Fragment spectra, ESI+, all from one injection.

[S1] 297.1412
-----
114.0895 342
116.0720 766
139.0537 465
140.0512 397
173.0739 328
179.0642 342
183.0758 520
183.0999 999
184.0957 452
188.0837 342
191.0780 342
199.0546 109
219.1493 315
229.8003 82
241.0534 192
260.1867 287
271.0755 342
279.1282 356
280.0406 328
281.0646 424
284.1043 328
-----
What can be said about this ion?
Low-mass fragments fit 116.0720 C5H10NO2+. Formula candidates: C14H21N2O5+, score 0.12. RT 78 s.

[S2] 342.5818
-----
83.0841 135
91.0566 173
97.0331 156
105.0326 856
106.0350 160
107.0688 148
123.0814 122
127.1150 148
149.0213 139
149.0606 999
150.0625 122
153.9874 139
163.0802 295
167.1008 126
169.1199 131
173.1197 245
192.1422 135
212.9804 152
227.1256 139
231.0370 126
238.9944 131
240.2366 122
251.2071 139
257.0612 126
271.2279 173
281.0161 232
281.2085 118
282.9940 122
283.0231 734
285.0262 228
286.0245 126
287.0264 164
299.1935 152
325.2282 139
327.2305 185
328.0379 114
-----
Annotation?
Low-mass fragments fit 107.0688 C4H11O3+, 83.0841 C6H11+. RT 326 s.

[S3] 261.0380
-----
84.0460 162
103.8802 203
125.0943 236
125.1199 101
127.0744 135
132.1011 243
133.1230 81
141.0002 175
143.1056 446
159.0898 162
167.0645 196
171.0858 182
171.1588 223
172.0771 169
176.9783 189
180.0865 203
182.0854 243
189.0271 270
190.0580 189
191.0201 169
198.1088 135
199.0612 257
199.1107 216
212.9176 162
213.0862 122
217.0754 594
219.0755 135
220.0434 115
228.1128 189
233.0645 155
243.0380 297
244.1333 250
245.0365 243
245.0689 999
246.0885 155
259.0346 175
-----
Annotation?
Low-mass fragments fit 84.0460 C4H6NO+. RT 89 s.

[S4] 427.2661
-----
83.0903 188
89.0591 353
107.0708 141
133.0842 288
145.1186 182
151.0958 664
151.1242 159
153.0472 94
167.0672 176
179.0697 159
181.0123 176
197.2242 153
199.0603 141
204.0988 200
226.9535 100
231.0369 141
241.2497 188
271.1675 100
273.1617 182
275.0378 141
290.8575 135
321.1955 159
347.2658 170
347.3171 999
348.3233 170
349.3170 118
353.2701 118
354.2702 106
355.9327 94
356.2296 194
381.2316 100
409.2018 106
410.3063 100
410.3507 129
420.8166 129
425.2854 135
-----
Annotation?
Low-mass fragments fit 151.1242 C9H15N2+, 89.0591 C4H9O2+. RT 427 s.

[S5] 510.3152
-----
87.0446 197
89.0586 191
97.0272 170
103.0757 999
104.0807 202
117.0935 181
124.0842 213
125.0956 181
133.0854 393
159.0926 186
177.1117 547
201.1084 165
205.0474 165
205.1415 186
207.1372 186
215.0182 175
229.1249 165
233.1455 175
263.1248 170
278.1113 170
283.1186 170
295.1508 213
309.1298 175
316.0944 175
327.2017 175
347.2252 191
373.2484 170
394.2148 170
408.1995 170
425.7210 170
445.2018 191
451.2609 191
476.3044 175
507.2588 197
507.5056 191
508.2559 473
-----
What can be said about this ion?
Low-mass fragments fit 89.0586 C4H9O2+, 87.0446 C4H7O2+. RT 220 s.

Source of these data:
Organism: Homo sapiens
Mass spectrometer: maXis
Method: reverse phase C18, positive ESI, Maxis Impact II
Clinical group: healthy
Time: Week 4
Material: skin swab, lower back
Title: Lululemon clothes study
MassIVE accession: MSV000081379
